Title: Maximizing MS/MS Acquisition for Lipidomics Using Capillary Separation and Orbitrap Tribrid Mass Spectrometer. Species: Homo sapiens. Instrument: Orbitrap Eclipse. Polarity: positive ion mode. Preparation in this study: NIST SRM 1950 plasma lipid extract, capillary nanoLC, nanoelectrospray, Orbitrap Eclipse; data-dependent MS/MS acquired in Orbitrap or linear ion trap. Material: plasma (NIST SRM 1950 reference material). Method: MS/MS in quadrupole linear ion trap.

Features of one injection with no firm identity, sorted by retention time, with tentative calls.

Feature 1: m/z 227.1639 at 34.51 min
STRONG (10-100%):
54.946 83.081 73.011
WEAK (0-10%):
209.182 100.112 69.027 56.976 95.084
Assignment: Best ion formula, uncertain: C13H23O3+. The call may need more than this one scan. Much of the strong signal is not assigned to this ion.

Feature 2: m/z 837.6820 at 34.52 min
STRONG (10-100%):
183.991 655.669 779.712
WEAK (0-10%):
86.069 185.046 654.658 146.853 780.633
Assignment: Probably SM 42:1;O2, C47H95N2O6P, as [M+Na]+. Another ion of the same compound would help confirm this.

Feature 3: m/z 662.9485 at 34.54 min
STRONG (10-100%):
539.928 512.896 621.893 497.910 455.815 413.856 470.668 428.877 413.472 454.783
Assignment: Likely inorganic or metal-containing ion.

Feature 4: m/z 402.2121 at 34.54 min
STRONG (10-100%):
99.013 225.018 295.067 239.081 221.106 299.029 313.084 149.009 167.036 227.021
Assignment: Likely siloxane background ion. This scan alone may not settle the call.

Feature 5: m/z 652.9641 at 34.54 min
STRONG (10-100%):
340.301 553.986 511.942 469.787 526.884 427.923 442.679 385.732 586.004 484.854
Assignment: Likely inorganic or metal-containing ion.

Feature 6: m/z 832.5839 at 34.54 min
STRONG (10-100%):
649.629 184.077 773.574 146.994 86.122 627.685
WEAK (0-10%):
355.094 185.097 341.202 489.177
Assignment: Best ion formula, uncertain: C48H83NO8P+.

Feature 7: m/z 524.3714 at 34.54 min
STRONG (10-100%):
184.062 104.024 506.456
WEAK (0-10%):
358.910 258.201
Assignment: Best ion formula, uncertain: C26H55NO7P+. This scan alone may not settle the call.

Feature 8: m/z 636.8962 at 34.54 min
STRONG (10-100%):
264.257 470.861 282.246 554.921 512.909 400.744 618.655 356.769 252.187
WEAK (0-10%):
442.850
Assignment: Likely inorganic or metal-containing ion.

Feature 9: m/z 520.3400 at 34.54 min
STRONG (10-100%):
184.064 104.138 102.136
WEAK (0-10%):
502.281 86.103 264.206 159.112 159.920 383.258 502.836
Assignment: Best ion formula, uncertain: C26H51NO7P+.

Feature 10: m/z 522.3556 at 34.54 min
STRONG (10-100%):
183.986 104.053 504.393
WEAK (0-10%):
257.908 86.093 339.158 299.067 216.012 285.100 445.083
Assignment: Ion formula C26H53NO7P+; adduct and structure open. This scan alone may not settle the call.

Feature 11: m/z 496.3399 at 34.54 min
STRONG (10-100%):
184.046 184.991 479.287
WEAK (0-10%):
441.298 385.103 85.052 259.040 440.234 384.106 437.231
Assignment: Best ion formula, uncertain: C24H51NO7P+. This scan alone may not settle the call.

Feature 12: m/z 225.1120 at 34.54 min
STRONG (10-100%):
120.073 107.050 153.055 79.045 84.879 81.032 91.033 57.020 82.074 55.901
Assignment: Ion formula C12H17O4+; adduct and structure open. This scan alone may not settle the call. Much of the strong signal is not assigned to this ion.

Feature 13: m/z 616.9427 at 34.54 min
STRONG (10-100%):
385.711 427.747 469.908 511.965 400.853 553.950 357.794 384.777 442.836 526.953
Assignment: Likely inorganic or metal-containing ion.

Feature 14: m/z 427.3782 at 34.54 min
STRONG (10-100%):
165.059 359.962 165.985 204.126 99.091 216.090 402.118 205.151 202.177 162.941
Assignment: Ion formula C26H51O4+; adduct and structure open. This scan alone may not settle the call. Much of the strong signal is not assigned to this ion.

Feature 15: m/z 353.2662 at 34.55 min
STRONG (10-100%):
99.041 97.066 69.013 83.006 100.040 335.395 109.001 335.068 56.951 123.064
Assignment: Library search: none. No formula scored well.

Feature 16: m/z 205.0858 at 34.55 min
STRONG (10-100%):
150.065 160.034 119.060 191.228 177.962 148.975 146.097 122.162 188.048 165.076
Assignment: Best ion formula, uncertain: C12H13O3+. Much of the strong signal is not assigned to this ion.

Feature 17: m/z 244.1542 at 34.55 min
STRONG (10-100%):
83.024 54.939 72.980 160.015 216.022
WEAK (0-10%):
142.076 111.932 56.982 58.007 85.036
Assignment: Best ion formula, uncertain: C12H22NO4+. This scan alone may not settle the call. Much of the strong signal is not assigned to this ion.

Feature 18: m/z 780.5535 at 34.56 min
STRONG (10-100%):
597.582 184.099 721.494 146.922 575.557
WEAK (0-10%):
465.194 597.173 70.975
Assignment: Probably PC 36:5, C44H79NO8P, as [M]+. Much of the strong signal is not assigned to this ion.

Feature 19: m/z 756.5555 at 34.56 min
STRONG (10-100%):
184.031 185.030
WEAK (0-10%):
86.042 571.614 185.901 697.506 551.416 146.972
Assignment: Likely formula C42H78NO8P ([M+H]+, ion C42H79NO8P+). This scan alone may not settle the call.

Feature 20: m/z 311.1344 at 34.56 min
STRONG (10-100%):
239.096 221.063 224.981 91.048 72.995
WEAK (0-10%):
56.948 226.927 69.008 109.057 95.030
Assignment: Likely siloxane background ion. This scan alone may not settle the call.

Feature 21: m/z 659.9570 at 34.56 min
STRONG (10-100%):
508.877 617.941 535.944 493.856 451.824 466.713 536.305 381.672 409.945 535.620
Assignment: Likely inorganic or metal-containing ion.

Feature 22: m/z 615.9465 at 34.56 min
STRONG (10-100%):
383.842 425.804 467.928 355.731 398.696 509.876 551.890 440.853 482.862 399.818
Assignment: Likely inorganic or metal-containing ion.

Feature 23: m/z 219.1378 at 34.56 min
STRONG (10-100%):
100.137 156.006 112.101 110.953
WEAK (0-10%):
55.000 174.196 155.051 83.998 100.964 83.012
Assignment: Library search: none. No formula scored well.

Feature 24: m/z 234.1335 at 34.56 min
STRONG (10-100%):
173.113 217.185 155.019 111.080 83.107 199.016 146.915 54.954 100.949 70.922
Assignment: Best ion formula, uncertain: C10H20NO5+. Much of the strong signal is not assigned to this ion.

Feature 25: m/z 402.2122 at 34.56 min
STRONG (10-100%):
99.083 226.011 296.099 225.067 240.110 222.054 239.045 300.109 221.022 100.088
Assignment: Likely siloxane background ion. This scan alone may not settle the call.

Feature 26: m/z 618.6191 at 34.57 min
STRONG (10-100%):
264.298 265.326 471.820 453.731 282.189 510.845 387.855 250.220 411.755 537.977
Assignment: Ion formula C41H80NO2+; adduct and structure open. This scan alone may not settle the call. Much of the strong signal is not assigned to this ion.

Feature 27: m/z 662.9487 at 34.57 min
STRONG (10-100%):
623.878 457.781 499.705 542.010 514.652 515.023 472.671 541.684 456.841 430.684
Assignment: Likely inorganic or metal-containing ion.

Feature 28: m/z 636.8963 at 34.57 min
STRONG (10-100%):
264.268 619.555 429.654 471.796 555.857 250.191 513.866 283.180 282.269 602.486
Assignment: Likely inorganic or metal-containing ion.

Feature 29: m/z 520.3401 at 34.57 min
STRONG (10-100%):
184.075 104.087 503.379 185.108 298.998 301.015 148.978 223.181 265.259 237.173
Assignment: A weak lead: LPC 18:2, C26H50NO7P, [M+H]+. Much of the strong signal is not assigned to this ion.

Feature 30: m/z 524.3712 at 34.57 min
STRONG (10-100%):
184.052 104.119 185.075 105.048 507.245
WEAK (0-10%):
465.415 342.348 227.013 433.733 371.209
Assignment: Best ion formula, uncertain: C26H55NO7P+. Much of the strong signal is not assigned to this ion.
